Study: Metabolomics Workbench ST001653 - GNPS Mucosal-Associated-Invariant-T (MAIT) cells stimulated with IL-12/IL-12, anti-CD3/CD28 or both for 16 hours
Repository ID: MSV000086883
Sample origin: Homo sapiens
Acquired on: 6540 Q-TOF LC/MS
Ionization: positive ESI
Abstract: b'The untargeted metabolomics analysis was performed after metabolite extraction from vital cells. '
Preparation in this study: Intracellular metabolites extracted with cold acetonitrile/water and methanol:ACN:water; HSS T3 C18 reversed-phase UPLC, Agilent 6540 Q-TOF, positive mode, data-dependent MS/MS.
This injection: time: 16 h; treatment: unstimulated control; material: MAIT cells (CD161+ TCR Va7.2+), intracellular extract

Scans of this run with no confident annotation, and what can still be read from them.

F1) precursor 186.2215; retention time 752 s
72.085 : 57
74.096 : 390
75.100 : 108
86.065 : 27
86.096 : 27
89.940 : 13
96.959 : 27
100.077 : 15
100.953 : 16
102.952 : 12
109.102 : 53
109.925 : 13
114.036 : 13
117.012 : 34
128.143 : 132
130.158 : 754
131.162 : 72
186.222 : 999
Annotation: Tentative composition C12H28N+. This spectrum alone may not be enough to confirm it. (p = 0.73)

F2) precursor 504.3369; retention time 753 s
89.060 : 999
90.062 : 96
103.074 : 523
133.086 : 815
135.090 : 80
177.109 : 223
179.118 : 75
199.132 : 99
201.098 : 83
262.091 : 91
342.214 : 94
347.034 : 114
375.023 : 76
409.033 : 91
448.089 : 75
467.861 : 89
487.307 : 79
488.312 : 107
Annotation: Tentative composition C22H50NO11+. This spectrum alone may not be enough to confirm it. (p = 0.63)

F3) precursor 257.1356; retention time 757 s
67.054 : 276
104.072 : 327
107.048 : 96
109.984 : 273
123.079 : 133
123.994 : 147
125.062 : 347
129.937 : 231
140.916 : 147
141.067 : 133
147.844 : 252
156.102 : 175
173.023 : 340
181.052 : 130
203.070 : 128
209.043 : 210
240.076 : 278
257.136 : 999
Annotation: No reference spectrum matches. No confident formula. Low-mass fragments fit 67.054 C5H7+.

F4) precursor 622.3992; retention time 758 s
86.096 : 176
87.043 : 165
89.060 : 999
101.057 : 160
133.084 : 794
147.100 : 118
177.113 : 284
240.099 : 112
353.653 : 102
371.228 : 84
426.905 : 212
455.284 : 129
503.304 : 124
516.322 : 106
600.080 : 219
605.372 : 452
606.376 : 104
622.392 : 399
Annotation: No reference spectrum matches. No confident formula. Mass differences fit NH3 to 605.372. Low-mass fragments fit 89.060 C4H9O2+, 86.096 C5H12N+.

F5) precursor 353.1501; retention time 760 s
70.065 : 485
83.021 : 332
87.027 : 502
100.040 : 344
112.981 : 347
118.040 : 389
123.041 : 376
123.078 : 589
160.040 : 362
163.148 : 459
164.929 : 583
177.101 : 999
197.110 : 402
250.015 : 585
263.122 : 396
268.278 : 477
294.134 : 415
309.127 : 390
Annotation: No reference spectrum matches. No confident formula. Low-mass fragments fit 163.148 C12H19+, 100.040 C4H6NO2+, 70.065 C4H8N+.

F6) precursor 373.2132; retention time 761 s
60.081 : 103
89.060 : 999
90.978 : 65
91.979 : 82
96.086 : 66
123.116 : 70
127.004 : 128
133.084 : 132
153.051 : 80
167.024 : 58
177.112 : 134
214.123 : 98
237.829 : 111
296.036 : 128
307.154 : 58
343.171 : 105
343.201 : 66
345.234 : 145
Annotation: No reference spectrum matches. No confident formula. Low-mass fragments fit 123.116 C9H15+, 89.060 C4H9O2+, 60.081 C3H10N+.

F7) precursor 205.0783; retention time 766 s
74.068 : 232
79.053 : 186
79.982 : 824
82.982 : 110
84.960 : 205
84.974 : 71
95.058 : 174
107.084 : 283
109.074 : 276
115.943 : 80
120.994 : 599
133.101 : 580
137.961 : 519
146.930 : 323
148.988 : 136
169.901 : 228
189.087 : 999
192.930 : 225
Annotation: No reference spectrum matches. No confident formula.

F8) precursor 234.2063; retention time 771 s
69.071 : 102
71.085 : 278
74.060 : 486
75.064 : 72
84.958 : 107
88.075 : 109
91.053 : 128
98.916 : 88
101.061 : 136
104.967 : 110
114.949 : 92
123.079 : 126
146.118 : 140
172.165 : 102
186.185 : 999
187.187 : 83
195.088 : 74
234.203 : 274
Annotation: Assigned ions: 186.185 C11H24NO+, 74.060 C3H8NO+. Likely formula C12H27NO3 ([M+H]+, ion C12H28NO3+). (p = 0.90)

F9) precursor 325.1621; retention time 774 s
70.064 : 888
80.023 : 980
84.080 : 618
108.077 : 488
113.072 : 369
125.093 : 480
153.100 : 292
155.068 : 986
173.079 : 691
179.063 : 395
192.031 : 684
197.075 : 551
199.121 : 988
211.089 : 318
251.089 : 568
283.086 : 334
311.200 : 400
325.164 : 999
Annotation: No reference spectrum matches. No confident formula. Low-mass fragments fit 84.080 C5H10N+, 70.064 C4H8N+.

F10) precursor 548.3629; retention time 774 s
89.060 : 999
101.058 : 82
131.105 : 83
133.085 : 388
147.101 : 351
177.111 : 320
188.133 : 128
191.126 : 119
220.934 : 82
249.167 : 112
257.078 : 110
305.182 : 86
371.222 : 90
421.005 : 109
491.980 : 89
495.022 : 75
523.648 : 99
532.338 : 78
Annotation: Fragment formulas: 133.085 C6H13O3+, 89.060 C4H9O2+. Tentative composition C24H54NO12+. (p = 0.60)

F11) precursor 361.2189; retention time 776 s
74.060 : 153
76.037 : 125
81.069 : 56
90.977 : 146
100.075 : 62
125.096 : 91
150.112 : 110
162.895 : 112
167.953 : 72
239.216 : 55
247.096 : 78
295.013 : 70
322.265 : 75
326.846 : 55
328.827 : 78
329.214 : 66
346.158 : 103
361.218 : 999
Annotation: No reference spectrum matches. No confident formula. Low-mass fragments fit 150.112 C6H16NO3+, 125.096 C8H13O+, 74.060 C3H8NO+.

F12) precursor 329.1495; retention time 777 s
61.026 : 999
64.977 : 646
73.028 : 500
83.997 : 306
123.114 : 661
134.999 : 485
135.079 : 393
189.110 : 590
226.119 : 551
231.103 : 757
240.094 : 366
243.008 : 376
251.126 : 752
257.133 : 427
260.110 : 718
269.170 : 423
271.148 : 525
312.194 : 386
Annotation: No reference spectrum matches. No confident formula. Low-mass fragments fit 73.028 C3H5O2+.

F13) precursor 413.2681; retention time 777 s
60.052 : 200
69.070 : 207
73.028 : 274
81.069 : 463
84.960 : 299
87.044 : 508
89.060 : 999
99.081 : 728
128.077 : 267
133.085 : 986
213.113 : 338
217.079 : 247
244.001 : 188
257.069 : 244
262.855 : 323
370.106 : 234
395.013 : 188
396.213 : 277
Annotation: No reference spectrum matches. No confident formula. Low-mass fragments fit 99.081 C6H11O+, 89.060 C4H9O2+, 87.044 C4H7O2+.

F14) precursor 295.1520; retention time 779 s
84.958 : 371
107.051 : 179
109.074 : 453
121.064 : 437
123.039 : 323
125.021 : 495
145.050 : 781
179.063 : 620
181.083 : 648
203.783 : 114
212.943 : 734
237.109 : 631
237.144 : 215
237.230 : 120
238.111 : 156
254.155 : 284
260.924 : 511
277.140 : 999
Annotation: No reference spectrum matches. No confident formula. Mass differences fit H2O to 277.140.

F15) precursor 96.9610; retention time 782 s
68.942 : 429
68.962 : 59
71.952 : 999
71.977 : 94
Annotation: Reads as inorganic or metal-containing ion. (p = 0.65)

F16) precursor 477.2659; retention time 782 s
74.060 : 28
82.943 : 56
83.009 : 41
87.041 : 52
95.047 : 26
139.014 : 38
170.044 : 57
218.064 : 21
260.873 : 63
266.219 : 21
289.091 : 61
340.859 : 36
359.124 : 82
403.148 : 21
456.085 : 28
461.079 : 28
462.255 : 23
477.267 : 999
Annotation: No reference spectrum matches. No confident formula. Low-mass fragments fit 74.060 C3H8NO+.

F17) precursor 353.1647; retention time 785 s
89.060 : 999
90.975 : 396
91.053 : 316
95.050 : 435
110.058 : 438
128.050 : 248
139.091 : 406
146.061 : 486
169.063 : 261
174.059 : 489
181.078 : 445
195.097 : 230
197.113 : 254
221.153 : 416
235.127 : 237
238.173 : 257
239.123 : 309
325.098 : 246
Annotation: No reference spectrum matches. No confident formula. Low-mass fragments fit 128.050 C9H6N+, 91.053 C7H7+, 89.060 C4H9O2+.

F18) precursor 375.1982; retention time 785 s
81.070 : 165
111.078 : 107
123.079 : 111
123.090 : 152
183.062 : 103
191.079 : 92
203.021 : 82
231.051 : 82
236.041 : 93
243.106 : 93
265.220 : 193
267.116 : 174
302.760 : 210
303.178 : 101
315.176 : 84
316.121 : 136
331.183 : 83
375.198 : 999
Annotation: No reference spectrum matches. No confident formula. Mass differences fit C2H4O2 to 315.176. Low-mass fragments fit 81.070 C6H9+.

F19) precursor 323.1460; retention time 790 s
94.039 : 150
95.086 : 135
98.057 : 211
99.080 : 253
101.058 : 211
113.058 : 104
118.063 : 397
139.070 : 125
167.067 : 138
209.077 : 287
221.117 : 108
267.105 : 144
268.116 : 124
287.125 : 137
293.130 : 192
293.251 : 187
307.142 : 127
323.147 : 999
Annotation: Tentative composition C15H24NaO6+. This spectrum alone may not be enough to confirm it.

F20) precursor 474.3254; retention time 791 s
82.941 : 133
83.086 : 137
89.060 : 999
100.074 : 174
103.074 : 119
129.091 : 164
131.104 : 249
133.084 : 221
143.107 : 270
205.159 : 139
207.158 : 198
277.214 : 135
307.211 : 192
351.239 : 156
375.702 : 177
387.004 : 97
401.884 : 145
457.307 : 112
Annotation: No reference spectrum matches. No confident formula. Low-mass fragments fit 143.107 C8H15O2+, 129.091 C7H13O2+, 89.060 C4H9O2+.

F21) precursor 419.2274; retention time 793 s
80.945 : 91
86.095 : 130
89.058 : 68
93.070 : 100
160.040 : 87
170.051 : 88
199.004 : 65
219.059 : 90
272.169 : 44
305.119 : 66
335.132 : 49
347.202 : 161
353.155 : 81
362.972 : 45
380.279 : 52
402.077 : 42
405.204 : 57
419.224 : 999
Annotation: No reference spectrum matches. No confident formula. Low-mass fragments fit 93.070 C7H9+, 86.095 C5H12N+.

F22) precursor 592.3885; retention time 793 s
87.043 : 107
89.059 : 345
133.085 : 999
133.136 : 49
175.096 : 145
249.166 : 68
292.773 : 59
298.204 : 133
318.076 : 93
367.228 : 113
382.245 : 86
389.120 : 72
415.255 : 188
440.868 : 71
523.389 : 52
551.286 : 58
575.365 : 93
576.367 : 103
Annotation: Peaks explained: 133.085 C6H13O3+, 89.059 C4H9O2+. Likely formula C26H54O13 ([M+NH4]+, ion C26H58NO13+). (p = 0.75).
Ranked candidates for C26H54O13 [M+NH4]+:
  OCCOCCOCCOCCOCCOCCCCOCCOCCOCCOCCOCCOCCO: 44%
  none of these: 56%

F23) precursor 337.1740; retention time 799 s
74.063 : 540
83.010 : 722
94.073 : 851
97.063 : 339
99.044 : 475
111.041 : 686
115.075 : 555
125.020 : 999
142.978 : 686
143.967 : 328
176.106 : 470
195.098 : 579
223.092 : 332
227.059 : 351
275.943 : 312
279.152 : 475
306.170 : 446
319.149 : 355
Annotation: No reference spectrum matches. No confident formula. Low-mass fragments fit 115.075 C6H11O2+.

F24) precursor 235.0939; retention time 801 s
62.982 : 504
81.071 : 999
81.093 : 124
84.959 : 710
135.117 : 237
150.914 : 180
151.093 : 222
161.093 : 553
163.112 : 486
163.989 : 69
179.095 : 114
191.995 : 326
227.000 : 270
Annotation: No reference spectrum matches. No confident formula. Mass differences fit C2H2O3 to 161.093. Low-mass fragments fit 163.112 C11H15O+, 135.117 C10H15+.

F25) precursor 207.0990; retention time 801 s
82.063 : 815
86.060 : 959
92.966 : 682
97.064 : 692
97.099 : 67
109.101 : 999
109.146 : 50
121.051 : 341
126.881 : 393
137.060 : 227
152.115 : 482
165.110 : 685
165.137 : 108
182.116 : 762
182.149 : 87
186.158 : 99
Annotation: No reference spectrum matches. No confident formula. Low-mass fragments fit 109.101 C8H13+, 86.060 C4H8NO+.
